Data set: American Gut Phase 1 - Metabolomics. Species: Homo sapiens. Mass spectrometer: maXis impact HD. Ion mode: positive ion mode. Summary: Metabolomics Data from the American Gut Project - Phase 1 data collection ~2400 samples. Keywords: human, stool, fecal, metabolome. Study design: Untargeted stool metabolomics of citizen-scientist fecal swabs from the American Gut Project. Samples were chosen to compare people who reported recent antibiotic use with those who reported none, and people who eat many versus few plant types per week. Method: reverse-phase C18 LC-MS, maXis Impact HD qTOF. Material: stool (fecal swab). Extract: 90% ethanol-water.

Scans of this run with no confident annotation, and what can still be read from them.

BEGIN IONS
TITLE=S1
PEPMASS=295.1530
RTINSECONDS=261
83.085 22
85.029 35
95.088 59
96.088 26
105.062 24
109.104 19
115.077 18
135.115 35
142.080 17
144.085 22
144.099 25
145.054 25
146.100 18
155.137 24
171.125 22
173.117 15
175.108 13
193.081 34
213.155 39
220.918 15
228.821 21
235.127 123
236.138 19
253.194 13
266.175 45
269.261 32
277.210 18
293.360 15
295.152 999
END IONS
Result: Ion formula probably C14H24NaO5+. This scan alone may not settle the call.

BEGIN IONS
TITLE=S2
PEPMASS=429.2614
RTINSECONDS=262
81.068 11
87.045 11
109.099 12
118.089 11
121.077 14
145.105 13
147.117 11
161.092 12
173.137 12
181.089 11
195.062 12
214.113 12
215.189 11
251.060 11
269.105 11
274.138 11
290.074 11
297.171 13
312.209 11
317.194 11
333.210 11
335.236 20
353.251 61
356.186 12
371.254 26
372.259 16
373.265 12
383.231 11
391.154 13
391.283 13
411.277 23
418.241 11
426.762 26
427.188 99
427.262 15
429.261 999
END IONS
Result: Ion formula probably C24H38NaO5+.

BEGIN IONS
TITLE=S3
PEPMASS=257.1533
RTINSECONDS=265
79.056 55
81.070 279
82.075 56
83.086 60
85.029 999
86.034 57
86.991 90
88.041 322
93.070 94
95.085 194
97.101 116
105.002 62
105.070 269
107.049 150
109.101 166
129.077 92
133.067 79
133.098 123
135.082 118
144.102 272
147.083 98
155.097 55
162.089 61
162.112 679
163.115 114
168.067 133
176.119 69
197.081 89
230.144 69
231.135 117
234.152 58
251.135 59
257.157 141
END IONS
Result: Tentatively Bisphenol C, Cc1cc(C(C)(C)c2ccc(O)c(C)c2)ccc1O (C17H20O2, [M+H]+). This scan alone may not settle the call.
Candidates for C17H20O2 [M+H]+, with the chance of each: Bisphenol C, Cc1cc(C(C)(C)c2ccc(O)c(C)c2)ccc1O: 0.53 | 3,3-Bis(4-hydroxyphenyl)pentane, CCC(CC)(c1ccc(O)cc1)c1ccc(O)cc1: 0.03 | 3-[2-(3-hydroxy-2-methylphenyl)propan-2-yl]-2-methylphenol, Cc1c(O)cccc1C(C)(C)c1cccc(O)c1C: 0.03 | not listed: 0.41
Peak formulas, by exact mass: m/z 109.101 C8H13+ (C9H8O2 lost) | m/z 107.049 C7H7O+ (C10H14O lost) | m/z 105.070 C8H9+ (C9H12O2 lost) | m/z 97.101 C7H13+ (C10H8O2 lost) | m/z 95.085 C7H11+ (C10H10O2 lost) | m/z 93.070 C7H9+ (C10H12O2 lost) | m/z 85.029 C4H5O2+ (C13H16 lost) | m/z 83.086 C6H11+ (C11H10O2 lost) | m/z 81.070 C6H9+ (C11H12O2 lost)
